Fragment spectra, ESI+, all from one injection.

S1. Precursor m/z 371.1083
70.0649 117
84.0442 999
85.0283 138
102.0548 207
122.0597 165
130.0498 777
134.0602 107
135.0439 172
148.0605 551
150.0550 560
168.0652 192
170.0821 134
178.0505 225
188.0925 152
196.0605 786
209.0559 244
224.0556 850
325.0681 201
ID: Precursor loses C6H10O5 to 209.0559. Fragments with one fitting formula: 168.0652 C8H10NO3+, 148.0605 C5H10NO4+, 130.0498 C5H8NO3+, 122.0597 C7H8NO+, 102.0548 C4H8NO2+, 85.0283 C4H5O2+, 84.0442 C4H6NO+, 70.0649 C4H8N+. Formula: undetermined. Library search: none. RT = 2.3 min

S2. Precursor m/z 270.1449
69.0445 999 C3H5N2+
70.0647 84 C4H8N+
73.0645 182 C4H9O+
81.0445 58 C4H5N2+
84.0442 189 C4H6NO+
84.0804 37
85.0281 42 C4H5O2+
98.0601 30
123.0916 405 C7H11N2+
130.0499 132 C5H8NO3+
136.0756 64 C8H10NO+
140.0707 48 C7H10NO2+
141.1022 518 C7H13N2O+
164.0707 53 C9H10NO2+
178.0863 37
182.0820 54
210.0756 41 C10H12NO4+ (loss of C2H8N2)
224.0917 41 C11H14NO4+ (loss of CH6N2)
ID: Tentative composition C12H20N3O4+. Estimated probability 0.59. RT = 2.3 min.
Possible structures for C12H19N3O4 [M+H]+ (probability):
  NC(CCC(=O)OCCCCn1ccnc1)C(=O)O (in silico), p=0.11
  something else, p=0.89

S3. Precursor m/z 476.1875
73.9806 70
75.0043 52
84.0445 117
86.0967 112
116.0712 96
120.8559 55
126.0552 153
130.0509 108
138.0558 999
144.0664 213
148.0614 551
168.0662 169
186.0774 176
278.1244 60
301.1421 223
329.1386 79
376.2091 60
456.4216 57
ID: Fragments with one fitting formula: 148.0614 C6H6N5+, 126.0552 C6H8NO2+, 86.0967 C5H12N+, 84.0445 C4H6NO+. Formula: undetermined. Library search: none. RT = 2.3 min

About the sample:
Organism or sample type: Amycolatopsis japonicum
MS platform: Orbitrap ID-X
Study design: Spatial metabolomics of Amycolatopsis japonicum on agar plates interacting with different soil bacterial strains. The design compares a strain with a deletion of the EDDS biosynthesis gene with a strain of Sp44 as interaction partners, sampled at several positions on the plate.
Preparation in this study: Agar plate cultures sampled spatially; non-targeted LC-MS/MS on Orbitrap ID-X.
Setting: agar plate
Title: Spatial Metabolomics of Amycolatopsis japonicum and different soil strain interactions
